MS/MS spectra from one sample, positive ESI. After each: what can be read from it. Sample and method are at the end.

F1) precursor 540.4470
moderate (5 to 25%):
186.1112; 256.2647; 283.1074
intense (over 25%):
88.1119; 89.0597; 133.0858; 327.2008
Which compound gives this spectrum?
Assigned ions: 327.2008 C14H31O8+, 186.1112 C9H16NO3+. Ion formula probably C28H62NO8+. Likely class: Organooxygen compounds. Retention time: 1153 s. Collision energy 30.

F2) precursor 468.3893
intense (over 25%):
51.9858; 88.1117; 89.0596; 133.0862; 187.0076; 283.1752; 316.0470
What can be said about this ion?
Ion formula probably C24H54NO7+. Likely class: Organooxygen compounds. Retention time: 1154 s. Collision energy 30.

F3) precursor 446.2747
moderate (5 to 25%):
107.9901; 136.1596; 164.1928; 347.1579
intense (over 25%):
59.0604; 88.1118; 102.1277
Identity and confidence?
Small ions: 102.1277 C6H16N+, 88.1118 C5H14N+, 59.0604 C2H7N2+. The spectrum may be mixed. Retention time: 1153 s. Collision energy 30.

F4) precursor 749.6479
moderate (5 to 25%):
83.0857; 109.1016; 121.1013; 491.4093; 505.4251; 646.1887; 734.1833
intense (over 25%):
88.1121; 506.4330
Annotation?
Ion formula probably C46H86NO6+. Likely class: Glycerolipids. What was isolated is the M+1 isotope of that ion. Retention time: 1154 s. Collision energy 30.

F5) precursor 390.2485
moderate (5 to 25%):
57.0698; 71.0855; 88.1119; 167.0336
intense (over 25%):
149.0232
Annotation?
Ion formula probably C19H36NO7+. This ion alone may not settle the call. Retention time: 1152 s. Collision energy 30.

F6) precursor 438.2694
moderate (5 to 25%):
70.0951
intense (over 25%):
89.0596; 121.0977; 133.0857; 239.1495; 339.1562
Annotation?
Ion formula probably C20H40NO9+. This scan alone may not settle the call. The spectrum may be mixed. Retention time: 1152 s. Collision energy 30.

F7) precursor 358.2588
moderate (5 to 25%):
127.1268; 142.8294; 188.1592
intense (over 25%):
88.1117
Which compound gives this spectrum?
Ion formula probably C19H36NO5+. This ion alone may not settle the call. The spectrum may be mixed. Retention time: 1154 s. Collision energy 30.

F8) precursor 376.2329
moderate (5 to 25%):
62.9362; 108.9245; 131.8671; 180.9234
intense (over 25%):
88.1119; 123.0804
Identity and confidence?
Ion formula probably C18H34NO7+. This scan alone may not settle the call. Retention time: 1153 s. Collision energy 30.

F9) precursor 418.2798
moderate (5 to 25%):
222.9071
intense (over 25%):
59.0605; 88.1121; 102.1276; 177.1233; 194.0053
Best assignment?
Ion formula probably C21H40NO7+. This scan alone may not settle the call. Retention time: 1152 s. Collision energy 30.

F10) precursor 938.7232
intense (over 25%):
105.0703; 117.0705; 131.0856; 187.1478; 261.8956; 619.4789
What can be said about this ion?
Peaks explained: 131.0856 C10H11+, 117.0705 C9H9+. Ion formula probably C61H96NO6+. Retention time: 1154 s. Collision energy 30.

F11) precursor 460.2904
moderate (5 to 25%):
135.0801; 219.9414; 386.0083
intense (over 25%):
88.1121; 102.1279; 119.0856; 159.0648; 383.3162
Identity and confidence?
Formula candidates: C23H42NO8+ 0.88. If C23H42NO8+: main product ions: 159.0648 C7H11O4+, 119.0856 C9H11+. The spectrum may be mixed. Retention time: 1154 s. Collision energy 30.

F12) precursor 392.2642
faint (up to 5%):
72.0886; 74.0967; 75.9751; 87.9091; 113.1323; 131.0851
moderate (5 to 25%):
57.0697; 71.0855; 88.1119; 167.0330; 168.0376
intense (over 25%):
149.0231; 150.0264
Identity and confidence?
Ion formula probably C19H38NO7+. This ion alone may not settle the call. The spectrum may be mixed. Retention time: 1152 s. Collision energy 30.

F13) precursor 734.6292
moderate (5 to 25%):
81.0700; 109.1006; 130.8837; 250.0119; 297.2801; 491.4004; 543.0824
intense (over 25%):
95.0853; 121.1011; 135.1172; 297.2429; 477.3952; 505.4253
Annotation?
Assigned ions: 505.4253 C32H57O4+, 297.2429 C18H33O3+, 121.1011 C9H13+. Ion formula probably C45H84NO6+. Retention time: 1152 s. Collision energy 30.

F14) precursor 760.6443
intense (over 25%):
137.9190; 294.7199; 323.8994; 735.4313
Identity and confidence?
The ion is C47H86NO6+. This scan alone may not settle the call. Some main peaks are unassigned, so the spectrum may be mixed. Retention time: 1154 s. Collision energy 30.

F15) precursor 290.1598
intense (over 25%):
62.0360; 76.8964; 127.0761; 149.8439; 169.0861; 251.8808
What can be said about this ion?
The ion is C13H24NO6+. This scan alone may not settle the call. The spectrum may be mixed. Retention time: 1154 s. Collision energy 30.

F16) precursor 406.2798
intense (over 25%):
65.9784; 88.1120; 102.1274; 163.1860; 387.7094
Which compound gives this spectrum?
Ion formula probably C20H40NO7+. This scan alone may not settle the call. The spectrum may be mixed. Retention time: 1154 s. Collision energy 30.

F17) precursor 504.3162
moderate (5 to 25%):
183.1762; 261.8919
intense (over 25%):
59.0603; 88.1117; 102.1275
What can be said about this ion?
Small ions: 102.1275 C6H16N+, 88.1117 C5H14N+, 59.0603 C2H7N2+. The spectrum may be mixed. Retention time: 1152 s. Collision energy 30.

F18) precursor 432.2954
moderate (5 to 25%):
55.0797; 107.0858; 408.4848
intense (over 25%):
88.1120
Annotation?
Ion formula probably C22H42NO7+. This scan alone may not settle the call. The spectrum may be mixed. Retention time: 1152 s. Collision energy 30.

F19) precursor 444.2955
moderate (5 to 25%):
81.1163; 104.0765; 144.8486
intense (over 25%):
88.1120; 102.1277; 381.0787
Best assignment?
Small ions: 102.1277 C6H16N+, 88.1120 C5H14N+. Formula candidates: C23H42NO7+ 0.16. The spectrum may be mixed. Retention time: 1154 s. Collision energy 30.

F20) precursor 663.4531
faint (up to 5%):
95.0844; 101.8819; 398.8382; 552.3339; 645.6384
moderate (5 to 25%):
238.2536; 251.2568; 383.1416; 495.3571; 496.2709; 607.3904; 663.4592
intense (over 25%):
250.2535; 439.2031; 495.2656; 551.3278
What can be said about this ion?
Precursor loses C4H8 to 607.3904. Main product ions: 607.3904 C38H56O4P+, 551.3278 C34H48O4P+, 495.2656 C30H40O4P+, 439.2031 C26H32O4P+, 95.0844 C7H11+. Likely Tris(2,4-di-tert-butylphenyl)phosphate, CC(C)(C)c1ccc(OP(=O)(Oc2ccc(C(C)(C)C)cc2C(C)(C)C)Oc2ccc(C(C)(C)C)cc2C(C)(C)C)c(C(C)(C)C)c1 (C42H63O4P, [M+H]+). Likely class: Organic phosphoric acids and derivatives. Retention time: 1154 s. Collision energy 30.
Candidates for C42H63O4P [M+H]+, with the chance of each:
  0.80 Tris(2,4-di-tert-butylphenyl)phosphate, CC(C)(C)c1ccc(OP(=O)(Oc2ccc(C(C)(C)C)cc2C(C)(C)C)Oc2ccc(C(C)(C)C)cc2C(C)(C)C)c(C(C)(C)C)c1
  0.20 not listed

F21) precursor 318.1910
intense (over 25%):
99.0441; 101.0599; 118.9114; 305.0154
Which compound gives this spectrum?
Assigned ions: 101.0599 C5H9O2+, 99.0441 C5H7O2+. Ion formula probably C15H28NO6+. Retention time: 1152 s. Collision energy 30.

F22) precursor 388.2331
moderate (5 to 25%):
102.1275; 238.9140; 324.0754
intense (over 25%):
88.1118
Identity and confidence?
Ion formula probably C19H34NO7+. This ion alone may not settle the call. The spectrum may be mixed. Retention time: 1154 s. Collision energy 30.

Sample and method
Source: Caenorhabditis elegans
Instrument: Thermo Orbitrap ID-X Tribrid
Study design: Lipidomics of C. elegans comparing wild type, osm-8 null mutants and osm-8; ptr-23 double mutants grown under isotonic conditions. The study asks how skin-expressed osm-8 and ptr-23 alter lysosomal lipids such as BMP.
Sample: medium: NGM plates with OP50, 51 mM NaCl; method: positive mode lipidomics, C18; material: whole worms (day 1 adults); genotype: osm-8(dr170) mutant; time: day 1 adult
Dataset: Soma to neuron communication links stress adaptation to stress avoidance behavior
